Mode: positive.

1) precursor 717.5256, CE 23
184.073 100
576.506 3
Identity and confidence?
Composition C39H75NO8P+; not identified further. Class: Glycerophospholipids. The selected precursor is its M+1 isotope peak. Confidence 0.98. The spectrum may be mixed. RT = 7.1 min

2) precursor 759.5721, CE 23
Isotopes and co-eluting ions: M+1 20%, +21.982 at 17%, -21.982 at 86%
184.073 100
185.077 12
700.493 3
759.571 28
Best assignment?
Tentatively the lipid PC 34:2 (C42H80NO8P, [M+H]+). The selected precursor is its M+1 isotope peak. Confidence 0.53. RT = 7.1 min

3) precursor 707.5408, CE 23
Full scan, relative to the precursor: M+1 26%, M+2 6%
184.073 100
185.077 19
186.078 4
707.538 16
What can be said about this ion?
Probably PC 30:0, C38H76NO8P, as [M+H]+. The selected precursor is its M+1 isotope peak. Confidence 0.90. RT = 7.1 min

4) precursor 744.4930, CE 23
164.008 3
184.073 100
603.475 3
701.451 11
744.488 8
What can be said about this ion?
Best ion formula, uncertain: C41H72NNaO7P+. Class: Glycerophospholipids. Confidence 0.82. The spectrum may be mixed. RT = 7.1 min.
Peaks: 744.488: C41H72NNaO7P+ (precursor); 701.451: C39H67NaO7P+ loss of C2H5N

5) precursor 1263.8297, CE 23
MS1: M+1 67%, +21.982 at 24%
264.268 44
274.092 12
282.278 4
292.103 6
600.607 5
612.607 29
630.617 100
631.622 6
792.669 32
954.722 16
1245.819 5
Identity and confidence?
Composition C65H119N2O21+; not identified further. Much of the strong signal is not assigned to this ion. RT = 7.1 min

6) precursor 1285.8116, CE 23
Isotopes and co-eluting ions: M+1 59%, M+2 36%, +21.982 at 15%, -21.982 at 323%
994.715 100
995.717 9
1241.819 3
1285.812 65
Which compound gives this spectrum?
Ion C65H118N2NaO21+, likely [M+Na]+ of C65H118N2O21; structure open. Class: Sphingolipids. Confidence 0.85. RT = 7.1 min.
Chance of each structure for C65H118N2O21 [M+Na]+: GM3 d18:1/24:1, CCCCCCCCC=CCCCCCCCCCCCCCC(=O)NC(COC1OC(CO)C(OC2OC(CO)C(O)C(OC3(C(=O)O)CC(O)C(NC(C)=O)C(C(O)C(O)CO)O3)C2O)C(O)C1O)C(O)C=CCCCCCCCCCCCCC (0.19); CCCCCC=CC=CCCCCCCCCCCCCC(=O)NC(COC1OC(CO)C(OC2OC(CO)C(O)C(OC3(C(=O)O)CC(O)C(NC(C)=O)C(C(O)C(O)CO)O3)C2O)C(O)C1O)C(O)CCCCCCCCCCCCCCCCC (0.06); CCCCCCC=CCCCCCCCCCC(=O)NC(COC1OC(CO)C(OC2OC(CO)C(O)C(OC3(C(=O)O)CC(O)C(NC(C)=O)C(C(O)C(O)CO)O3)C2O)C(O)C1O)C(O)C=CCCCCCCCCCCCCCCCCCCC (0.05); other (0.70)
Peaks: 1285.812: C65H118N2NaO21+ (precursor); 994.715: C54H101NNaO13+

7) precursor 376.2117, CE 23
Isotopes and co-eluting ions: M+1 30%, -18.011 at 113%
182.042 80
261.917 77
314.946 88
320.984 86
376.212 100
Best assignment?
Best ion formula, uncertain: C21H30NO5+. Much of the strong signal is not assigned to this ion. RT = 7.1 min

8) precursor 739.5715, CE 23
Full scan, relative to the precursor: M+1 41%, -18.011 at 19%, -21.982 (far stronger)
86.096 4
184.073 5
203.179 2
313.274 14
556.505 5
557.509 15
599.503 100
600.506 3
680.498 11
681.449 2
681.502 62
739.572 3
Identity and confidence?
Best ion formula, uncertain: C40H81N2NaO6P+. This scan alone may not settle the call. RT = 7.1 min

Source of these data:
Sample origin: Homo sapiens
MS platform: Thermo Orbitrap Exploris 240
Strain: HFF-hTERT fibroblasts
Treatment: HCMV infection (TB40/E-GFP)
Time: 24 hours post infection
Material: cultured fibroblast cells
Sample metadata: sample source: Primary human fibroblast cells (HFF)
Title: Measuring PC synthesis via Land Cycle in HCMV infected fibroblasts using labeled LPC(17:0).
